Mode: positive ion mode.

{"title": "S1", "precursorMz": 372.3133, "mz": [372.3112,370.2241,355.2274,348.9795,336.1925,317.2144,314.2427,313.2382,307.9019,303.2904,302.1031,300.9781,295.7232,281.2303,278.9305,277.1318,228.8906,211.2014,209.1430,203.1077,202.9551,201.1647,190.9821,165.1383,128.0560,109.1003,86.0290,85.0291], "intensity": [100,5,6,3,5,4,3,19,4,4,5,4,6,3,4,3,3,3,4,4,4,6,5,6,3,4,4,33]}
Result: Losses from the precursor: C3H9N to 313.2382. Small ions: 165.1383 C10H17N2+. No confident formula. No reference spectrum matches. Eluted at 6.7 min.

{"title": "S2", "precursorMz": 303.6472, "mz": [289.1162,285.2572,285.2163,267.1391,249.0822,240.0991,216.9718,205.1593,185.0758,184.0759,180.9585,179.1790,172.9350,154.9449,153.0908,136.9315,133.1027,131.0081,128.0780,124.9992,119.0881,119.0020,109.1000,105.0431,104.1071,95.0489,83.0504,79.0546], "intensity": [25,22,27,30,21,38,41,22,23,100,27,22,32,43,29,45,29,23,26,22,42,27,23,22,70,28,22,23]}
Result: Small ions: 95.0489 C6H7O+, 79.0546 C6H7+. No confident formula. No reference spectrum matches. Eluted at 7.0 min.

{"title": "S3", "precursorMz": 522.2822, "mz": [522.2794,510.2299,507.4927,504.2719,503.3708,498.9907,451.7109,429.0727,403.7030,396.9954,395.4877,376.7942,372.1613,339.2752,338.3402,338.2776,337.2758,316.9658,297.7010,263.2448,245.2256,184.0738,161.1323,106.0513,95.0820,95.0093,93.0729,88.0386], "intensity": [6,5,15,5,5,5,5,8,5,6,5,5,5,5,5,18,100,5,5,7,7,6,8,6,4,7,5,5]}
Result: Tentative composition C24H45NO9P+. Eluted at 6.7 min.

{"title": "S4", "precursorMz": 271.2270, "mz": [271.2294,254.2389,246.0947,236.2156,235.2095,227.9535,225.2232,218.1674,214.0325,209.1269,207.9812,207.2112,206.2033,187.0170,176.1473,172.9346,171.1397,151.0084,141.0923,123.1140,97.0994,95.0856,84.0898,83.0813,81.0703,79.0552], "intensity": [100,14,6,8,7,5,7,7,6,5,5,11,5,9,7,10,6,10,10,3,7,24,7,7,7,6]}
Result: Losses from the precursor: CH2O2 + H2O to 207.2112. Small ions: 95.0856 C7H11+, 81.0703 C6H9+. No confident formula. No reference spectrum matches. Eluted at 7.1 min.

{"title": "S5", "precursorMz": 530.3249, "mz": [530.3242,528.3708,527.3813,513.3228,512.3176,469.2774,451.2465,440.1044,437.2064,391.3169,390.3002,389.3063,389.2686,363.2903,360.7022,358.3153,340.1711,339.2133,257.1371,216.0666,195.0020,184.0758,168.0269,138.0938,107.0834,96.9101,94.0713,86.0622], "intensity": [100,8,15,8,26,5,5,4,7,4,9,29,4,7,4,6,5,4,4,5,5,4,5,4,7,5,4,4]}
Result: Tentative composition C27H49NO7P+. Eluted at 7.6 min.

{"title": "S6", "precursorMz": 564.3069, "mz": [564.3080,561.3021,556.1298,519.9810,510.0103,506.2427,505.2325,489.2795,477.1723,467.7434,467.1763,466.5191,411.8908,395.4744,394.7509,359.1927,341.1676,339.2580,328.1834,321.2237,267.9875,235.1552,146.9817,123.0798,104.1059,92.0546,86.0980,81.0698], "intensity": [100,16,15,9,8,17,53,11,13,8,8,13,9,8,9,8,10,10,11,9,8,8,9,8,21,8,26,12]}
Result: A weak lead: LPC 20:5, C28H48NO7P, [M+Na]+. Eluted at 6.6 min.

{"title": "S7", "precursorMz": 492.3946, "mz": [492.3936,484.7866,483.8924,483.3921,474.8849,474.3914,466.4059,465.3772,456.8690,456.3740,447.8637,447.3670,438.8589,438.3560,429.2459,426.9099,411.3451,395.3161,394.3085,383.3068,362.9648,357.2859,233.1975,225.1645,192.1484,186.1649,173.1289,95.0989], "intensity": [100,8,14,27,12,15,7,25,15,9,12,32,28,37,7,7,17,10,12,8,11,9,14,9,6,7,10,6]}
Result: Losses from the precursor: 2 H2O to 456.3740. Small ions: 173.1289 C8H17N2O2+. No confident formula. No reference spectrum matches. Eluted at 5.0 min.

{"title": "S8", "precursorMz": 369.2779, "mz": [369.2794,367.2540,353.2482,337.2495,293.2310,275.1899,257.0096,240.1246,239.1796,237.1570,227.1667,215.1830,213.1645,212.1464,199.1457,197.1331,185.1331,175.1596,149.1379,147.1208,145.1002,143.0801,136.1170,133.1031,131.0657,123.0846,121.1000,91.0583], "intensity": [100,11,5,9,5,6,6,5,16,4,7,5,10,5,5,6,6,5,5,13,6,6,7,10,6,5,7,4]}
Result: No confident formula. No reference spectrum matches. Eluted at 6.3 min.

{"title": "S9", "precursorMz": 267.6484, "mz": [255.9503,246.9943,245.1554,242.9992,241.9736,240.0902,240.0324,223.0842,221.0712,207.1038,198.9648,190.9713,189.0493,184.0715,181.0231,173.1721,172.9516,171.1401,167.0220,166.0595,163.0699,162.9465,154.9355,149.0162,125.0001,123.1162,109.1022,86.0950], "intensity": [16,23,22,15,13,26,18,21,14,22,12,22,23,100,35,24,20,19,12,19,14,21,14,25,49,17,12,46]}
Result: No confident formula. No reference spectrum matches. Eluted at 7.1 min.

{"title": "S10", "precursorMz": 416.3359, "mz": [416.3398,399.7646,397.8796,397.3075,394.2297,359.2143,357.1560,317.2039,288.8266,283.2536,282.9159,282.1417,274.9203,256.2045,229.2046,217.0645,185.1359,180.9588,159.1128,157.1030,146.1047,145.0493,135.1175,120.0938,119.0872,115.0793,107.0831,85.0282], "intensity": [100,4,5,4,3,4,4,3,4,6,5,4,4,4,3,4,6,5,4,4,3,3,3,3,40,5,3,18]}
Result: Small ions: 159.1128 C7H15N2O2+, 145.0493 C6H9O4+, 85.0282 C4H5O2+. No confident formula. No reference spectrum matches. Eluted at 6.7 min.

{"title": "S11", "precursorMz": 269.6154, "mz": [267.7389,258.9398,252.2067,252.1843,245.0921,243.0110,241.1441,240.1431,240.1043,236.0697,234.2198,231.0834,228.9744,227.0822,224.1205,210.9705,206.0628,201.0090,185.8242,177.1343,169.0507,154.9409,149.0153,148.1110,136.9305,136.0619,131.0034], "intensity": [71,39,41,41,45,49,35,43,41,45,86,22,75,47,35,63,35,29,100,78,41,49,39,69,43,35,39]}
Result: No confident formula. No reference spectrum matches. Eluted at 6.5 min.

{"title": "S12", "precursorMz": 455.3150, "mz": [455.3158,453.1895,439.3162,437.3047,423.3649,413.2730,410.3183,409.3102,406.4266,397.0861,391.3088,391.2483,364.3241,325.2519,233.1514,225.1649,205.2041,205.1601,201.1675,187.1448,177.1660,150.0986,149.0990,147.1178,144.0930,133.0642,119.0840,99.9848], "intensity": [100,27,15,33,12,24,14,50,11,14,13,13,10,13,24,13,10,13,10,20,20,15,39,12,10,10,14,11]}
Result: Tentative composition C29H43O4+. This scan alone may not settle the call. Eluted at 5.9 min.

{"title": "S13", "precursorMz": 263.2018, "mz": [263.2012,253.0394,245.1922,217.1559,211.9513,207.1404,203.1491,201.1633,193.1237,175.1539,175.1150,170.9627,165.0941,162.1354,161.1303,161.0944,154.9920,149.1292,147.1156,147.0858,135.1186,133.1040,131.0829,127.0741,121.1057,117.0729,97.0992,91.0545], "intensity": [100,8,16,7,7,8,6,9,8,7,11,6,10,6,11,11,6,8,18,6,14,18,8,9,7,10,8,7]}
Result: The ion is C17H27O2+. This scan alone may not settle the call. Eluted at 6.5 min.

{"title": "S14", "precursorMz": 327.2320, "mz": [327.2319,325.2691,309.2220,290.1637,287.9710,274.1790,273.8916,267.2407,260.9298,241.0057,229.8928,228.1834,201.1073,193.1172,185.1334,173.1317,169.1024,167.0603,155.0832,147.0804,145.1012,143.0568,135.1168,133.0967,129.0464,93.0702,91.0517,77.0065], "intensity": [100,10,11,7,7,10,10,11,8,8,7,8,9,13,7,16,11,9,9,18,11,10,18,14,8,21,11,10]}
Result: The ion is C22H31O2+. Eluted at 7.6 min.

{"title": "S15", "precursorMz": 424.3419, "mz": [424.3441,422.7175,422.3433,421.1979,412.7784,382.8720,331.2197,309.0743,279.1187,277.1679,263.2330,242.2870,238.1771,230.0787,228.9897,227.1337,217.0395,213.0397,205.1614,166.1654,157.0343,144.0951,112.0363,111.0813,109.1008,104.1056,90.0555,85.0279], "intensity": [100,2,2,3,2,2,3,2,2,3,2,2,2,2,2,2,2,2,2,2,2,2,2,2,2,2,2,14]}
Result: The ion is C25H46NO4+. This scan alone may not settle the call. Eluted at 7.3 min.

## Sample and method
Source: Mus musculus
Acquired on: maXis
Material: small intestine
Treatment: control with PIC
Dataset: CalTech murine model autism study
Tags: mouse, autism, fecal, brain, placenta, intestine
